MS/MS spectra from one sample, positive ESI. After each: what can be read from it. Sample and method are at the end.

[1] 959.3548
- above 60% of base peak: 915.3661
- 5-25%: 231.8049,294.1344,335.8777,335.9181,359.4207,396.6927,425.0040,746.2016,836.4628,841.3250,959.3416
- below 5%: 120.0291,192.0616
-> Best ion formula, uncertain: C37H60KN8O19+. Another ion of the same compound would help confirm this. Observed at 3.5 min.

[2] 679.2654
- above 60% of base peak: 138.0547 [C7H8NO2+],204.0861 [C8H14NO5+],329.1335
- 25-60%: 126.0548 [C6H8NO2+],148.0601 [C5H10NO4+],168.0653 [C8H10NO3+],186.0756 [C8H12NO4+],301.1386 [C13H21N2O6+]
- 5-25%: 144.0651 [C6H10NO3+],291.1183 [C11H19N2O7+],335.8574,476.1853
- below 5%: 82.9015,84.0450,151.9556,222.0962,335.9203,379.7214,488.8677,496.1846,602.3414
-> [M+H]+ of C27H42N4O16; a weak lead is (NAG)(anNAM)-Ae, CC(=O)NC1C(OC2C3COC(O3)C(NC(C)=O)C2OC(C)C(=O)NC(C)C(=O)NC(CCC(=O)O)C(=O)O)OC(CO)C(O)C1O or something close to it. Estimated probability 0.51. Observed at 3.8 min.
Ranked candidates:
  (NAG)(anNAM)-Ae, CC(=O)NC1C(OC2C3COC(O3)C(NC(C)=O)C2OC(C)C(=O)NC(C)C(=O)NC(CCC(=O)O)C(=O)O)OC(CO)C(O)C1O as [M+H]+, p=0.51
  (NAG)(NAM)-Ae, CC(=O)NC1C(OC2C(CO)OC(O)C(NC(C)=O)C2OC(C)C(=O)NC(C)C(=O)NC(CCC(=O)O)C(=O)O)OC(CO)C(O)C1O as [M+H-H2O]+, p=0.04
  other, p=0.45

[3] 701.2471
- above 60% of base peak: 701.2454 [C27H42N4NaO16+ (precursor)]
- 5-25%: 67.8997,88.0630,91.0528,335.8549,335.8920,369.1277 [C14H22N2NaO8+],498.1685 [C19H29N3NaO11+],526.1995 [C21H33N3NaO11+ (C6H9NO5 lost)],572.2040
- below 5%: 66.9294
-> Composition C27H42N4NaO16+; not identified further. Another ion of the same compound would help confirm this. Estimated probability 0.98. Observed at 3.8 min.

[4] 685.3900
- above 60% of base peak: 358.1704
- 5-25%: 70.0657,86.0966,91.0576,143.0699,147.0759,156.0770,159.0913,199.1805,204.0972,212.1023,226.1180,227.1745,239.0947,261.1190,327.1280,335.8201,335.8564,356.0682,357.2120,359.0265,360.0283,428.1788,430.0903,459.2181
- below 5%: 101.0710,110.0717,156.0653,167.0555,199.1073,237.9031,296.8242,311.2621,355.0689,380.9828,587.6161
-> Likely siloxane background ion. This scan alone may not settle the call. Estimated probability 0.93. Observed at 4.4 min.

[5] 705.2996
- above 60% of base peak: 140.1066 [C8H14NO+]
- 25-60%: 669.2780,687.2899 [C33H44ClN6O8+ (H2O lost)]
- 5-25%: 221.1645 [C13H21N2O+],266.1857 [C14H24N3O2+],309.1917,334.0817,627.2577 [C32H40ClN4O7+ (CH6N2O2 lost)],705.3001 [C33H46ClN6O9+ (precursor)]
- below 5%: 86.0968,141.1129,142.0971,169.1084,235.1676,291.1800 [C14H27O6+],308.2072 [C14H30NO6+],525.8438,529.1741,538.6717
-> Best ion formula, uncertain: C33H46ClN6O9+. Another ion of the same compound would help confirm this. Estimated probability 0.75. Observed at 4.9 min.

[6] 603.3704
- above 60% of base peak: 201.1228 [C9H17N2O3+],300.1909 [C12H24N6O3+•]
- 25-60%: 173.1280 [C8H17N2O2+],233.1490 [C10H21N2O4+],371.2278 [C16H35O9+]
- 5-25%: 72.0813 [C4H10N+],74.0605 [C3H8NO+],171.1124 [C8H15N2O2+],173.0918 [C7H13N2O3+],215.1384 [C10H19N2O3+],254.1490 [C10H18N6O2+•],272.1598 [C12H22N3O4+],286.1754 [C13H24N3O4+],304.1859,353.2169 [C16H33O8+],355.1970,385.2434 [C17H37O9+],403.2535,436.2534 [C20H38NO9+ (C7H13N5 lost)],454.2638,472.2750,585.3582
- below 5%: 86.0968,132.1019,145.0969 [C6H13N2O2+],199.1439,227.1380,243.1339,255.1696 [C13H23N2O3+],282.1799,298.1754,337.1873,343.2326,373.2060,444.2798,603.3759 [C27H51N6O9+ (precursor)]
-> Best ion formula, uncertain: C27H51N6O9+. Estimated probability 0.58. Observed at 4.9 min.
Ranked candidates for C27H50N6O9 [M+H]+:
  CCC(C)C(NC(=O)C(N)CO)C(=O)NC(C)C(=O)NC(C(=O)NC(C(=O)NC(C(=O)O)C(C)O)C(C)CC)C(C)C (in silico), p=0.08
  CCC(C)C(NC(=O)C(NC(=O)C(CC(C)C)NC(=O)C(N)CO)C(C)O)C(=O)NCC(=O)NC(CC(C)C)C(=O)O, p=0.03
  other, p=0.89

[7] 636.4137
- above 60% of base peak: 103.0391 [C4H7O3+]
- 25-60%: 89.0600 [C4H9O2+],133.0856 [C6H13O3+]
- 5-25%: 87.0444 [C4H7O2+],103.0754 [C5H11O2+],131.0700 [C6H11O3+],147.0648 [C6H11O4+],177.1117 [C8H17O4+],191.0908 [C8H15O5+],207.1222 [C9H19O5+],235.1169 [C10H19O6+]
- below 5%: 59.0498,117.0910,119.0702,121.0858,147.1011,163.0960 [C7H15O4+],175.0960,279.1429
-> Likely formula C28H58O14 ([M+NH4]+, ion C28H62NO14+). This scan alone may not settle the call. Estimated probability 0.87. Observed at 5.1 min.
Ranked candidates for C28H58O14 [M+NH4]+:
  CCOCCOCCOCCOCCOCCOCCOCCOCCOCCOCCOCCOCCOCCO, p=0.16
  OCCOCCOCCOCCOCCOCCOCCCCOCCOCCOCCOCCOCCOCCO (in silico), p=0.11
  other, p=0.73

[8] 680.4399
- above 60% of base peak: 103.0390 [C4H7O3+]
- 5-25%: 87.0444 [C4H7O2+],89.0600 [C4H9O2+],131.0699 [C6H11O3+],133.0856 [C6H13O3+],147.0648 [C6H11O4+],177.1117 [C8H17O4+],191.0908 [C8H15O5+],235.1168 [C10H19O6+]
- below 5%: 59.0498,103.0753 [C5H11O2+],117.0909,119.0702,121.0857,147.1010,163.0961,175.0960,207.1222 [C9H19O5+]
-> Likely formula C30H62O15 ([M+NH4]+, ion C30H66NO15+). Estimated probability 0.79. Observed at 5.2 min.

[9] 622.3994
- above 60% of base peak: 133.0856 [C6H13O3+],540.1544,604.1520
- 25-60%: 89.0600 [C4H9O2+],605.3730 [C27H57O14+ (NH3 lost)]
- 5-25%: 87.0444 [C4H7O2+],103.0755 [C5H11O2+],131.0700 [C6H11O3+],147.1011 [C7H15O3+],177.1115 [C8H17O4+],191.1270 [C9H19O4+],221.1367,538.1397,539.1509,586.1396
- below 5%: 117.0912,145.0852,175.0964,189.1108,283.1742,421.0821,509.2679,512.1253,513.1335,522.1434,558.1673
-> Best ion formula, uncertain: C27H60NO14+. Estimated probability 0.58. Observed at 5.2 min.
Ranked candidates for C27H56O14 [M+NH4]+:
  COCCOCCOCCOCCOCCOCCOCCOCCOCCOCCOCCOCCOCCO, p=0.48
  other, p=0.52

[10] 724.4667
- above 60% of base peak: 89.0600 [C4H9O2+],103.0391 [C4H7O3+],133.0856 [C6H13O3+]
- 25-60%: 177.1115 [C8H17O4+]
- 5-25%: 87.0444 [C4H7O2+],103.0756 [C5H11O2+],131.0701 [C6H11O3+],147.0650 [C6H11O4+],207.1227 [C9H19O5+],235.1173 [C10H19O6+],245.0761,408.1381,409.1430,522.2271,724.4671 [C32H70NO16+ (precursor)]
- below 5%: 59.0497,71.9507,73.0653,86.0969,117.0909,119.0706,126.1048,136.0753,163.0963,191.0903,217.0834,310.8149,401.3083,679.4062
-> Best ion formula, uncertain: C32H70NO16+. Estimated probability 0.64. Observed at 5.2 min.

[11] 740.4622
- above 60% of base peak: 89.0600 [C4H9O2+],133.0857 [C6H13O3+]
- 5-25%: 87.0444 [C4H7O2+],131.0700 [C6H11O3+],177.1117 [C8H17O4+]
- below 5%: 73.0652,117.0910,175.0962 [C8H15O4+],221.1379 [C10H21O5+]
-> [M+NH4]+ of C32H66O17, probably HO-PEG16-OH, OCCOCCOCCOCCOCCOCCOCCOCCOCCOCCOCCOCCOCCOCCOCCOCCO. Class: Organooxygen compounds. Estimated probability 0.84. Observed at 5.3 min.
Ranked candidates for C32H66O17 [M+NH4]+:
  HO-PEG16-OH, OCCOCCOCCOCCOCCOCCOCCOCCOCCOCCOCCOCCOCCOCCOCCOCCO, p=0.84
  other, p=0.16

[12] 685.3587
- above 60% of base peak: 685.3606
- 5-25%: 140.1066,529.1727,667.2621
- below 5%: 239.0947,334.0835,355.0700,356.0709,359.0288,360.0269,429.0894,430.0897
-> Best ion formula, uncertain: C29H58NaO16+. Another ion of the same compound would help confirm this. Observed at 5.3 min.

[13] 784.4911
- above 60% of base peak: 89.0600 [C4H9O2+],133.0857 [C6H13O3+]
- 5-25%: 87.0443 [C4H7O2+],131.0700 [C6H11O3+],177.1117 [C8H17O4+],203.1016
- below 5%: 70.0656,73.0653,86.0968,117.0907,175.0961 [C8H15O4+],204.1048,221.1379 [C10H21O5+],746.1234
-> [M+NH4]+ of C34H70O18, probably HO-PEG17-OH, OCCOCCOCCOCCOCCOCCOCCOCCOCCOCCOCCOCCOCCOCCOCCOCCOCCO. Estimated probability 0.87. Observed at 5.4 min.
Ranked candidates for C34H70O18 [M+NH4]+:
  HO-PEG17-OH, OCCOCCOCCOCCOCCOCCOCCOCCOCCOCCOCCOCCOCCOCCOCCOCCOCCO, p=0.87
  other, p=0.13

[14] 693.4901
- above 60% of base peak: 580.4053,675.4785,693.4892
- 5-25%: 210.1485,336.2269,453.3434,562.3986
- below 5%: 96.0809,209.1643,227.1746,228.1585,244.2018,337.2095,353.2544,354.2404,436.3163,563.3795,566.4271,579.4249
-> Best ion formula, uncertain: C36H65N6O7+. Observed at 5.4 min.

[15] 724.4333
- above 60% of base peak: 99.0442 [C5H7O2+]
- 25-60%: 89.0600 [C4H9O2+]
- 5-25%: 73.0289 [C3H5O2+],87.0444 [C4H7O2+],117.0546 [C5H9O3+],133.0857 [C6H13O3+],161.0805 [C7H13O4+],177.1118 [C8H17O4+]
- below 5%: 55.0185,205.1066
-> Likely formula C31H62O17 ([M+NH4]+, ion C31H66NO17+). Estimated probability 0.76. Observed at 5.4 min.
Ranked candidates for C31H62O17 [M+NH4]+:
  O=C(O)CCOCCOCCOCCOCCOCCOCCOCCOCCOCCOCCOCCOCCOCCOCCO, p=0.12
  O=C(CCOCCOCCOCCOCCOCCOCCOCCO)OCCOCCOCCOCCOCCOCCOCCO (in silico), p=0.03
  other, p=0.85

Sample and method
Sample origin: Microcystis aeruginosa
Mass spectrometer: Orbitrap Fusion
Material: cyanobacterial culture
Strain: PCC7806
Dataset: Microcystis cobalamin chemotyping
